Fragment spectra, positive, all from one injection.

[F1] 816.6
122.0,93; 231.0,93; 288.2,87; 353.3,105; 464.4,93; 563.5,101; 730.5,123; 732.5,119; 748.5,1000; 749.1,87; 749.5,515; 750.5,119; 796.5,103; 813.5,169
Best ion formula, uncertain: C45H80NNaO8P+. Another ion of the same compound would help confirm this. Retention 585 s.

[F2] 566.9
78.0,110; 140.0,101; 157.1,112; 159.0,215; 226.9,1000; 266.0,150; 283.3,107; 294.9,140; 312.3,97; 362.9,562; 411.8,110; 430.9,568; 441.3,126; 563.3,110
Reads as inorganic or metal-containing ion. A better scan would help confirm this. Confidence 0.67. Retention 652 s.

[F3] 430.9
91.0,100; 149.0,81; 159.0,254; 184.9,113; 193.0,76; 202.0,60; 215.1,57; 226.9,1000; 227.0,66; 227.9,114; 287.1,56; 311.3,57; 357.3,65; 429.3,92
Reads as inorganic or metal-containing ion. Confidence 0.80. Retention 653 s.

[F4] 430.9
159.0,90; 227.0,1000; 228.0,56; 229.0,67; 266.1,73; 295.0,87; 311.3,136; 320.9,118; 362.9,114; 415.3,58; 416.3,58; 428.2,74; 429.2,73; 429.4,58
Reads as inorganic or metal-containing ion. A better scan would help confirm this. Confidence 0.62. Retention 684 s.

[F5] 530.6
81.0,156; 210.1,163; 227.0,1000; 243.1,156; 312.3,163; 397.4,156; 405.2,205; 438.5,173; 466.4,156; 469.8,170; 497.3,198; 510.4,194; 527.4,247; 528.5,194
Best ion formula, uncertain: C35H73NNa+. Another ion of the same compound would help confirm this. Retention 694 s.

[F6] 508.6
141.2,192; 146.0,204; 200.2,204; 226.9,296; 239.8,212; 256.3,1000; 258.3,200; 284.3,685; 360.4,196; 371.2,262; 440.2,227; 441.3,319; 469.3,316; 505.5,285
Best ion formula, uncertain: C35H74N+. A better scan would help confirm this. Retention 701 s.

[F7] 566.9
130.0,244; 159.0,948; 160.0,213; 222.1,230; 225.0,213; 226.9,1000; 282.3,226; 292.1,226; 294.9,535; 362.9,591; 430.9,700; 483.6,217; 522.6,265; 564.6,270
Reads as inorganic or metal-containing ion. A better scan would help confirm this. Confidence 0.70. Retention 744 s.

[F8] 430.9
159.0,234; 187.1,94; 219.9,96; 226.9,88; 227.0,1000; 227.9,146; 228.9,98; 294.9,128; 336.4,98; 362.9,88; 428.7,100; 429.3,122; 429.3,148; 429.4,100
Reads as inorganic or metal-containing ion. A better scan would help confirm this. Confidence 0.67. Retention 748 s.

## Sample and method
Organism or sample type: Cyanobacteria
Instrument: maXis
Preparation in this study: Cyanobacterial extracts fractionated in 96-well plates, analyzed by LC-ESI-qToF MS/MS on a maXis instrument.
Method: LC-ESI-qToF MS/MS, maXis
Dataset: Cyanobacteria
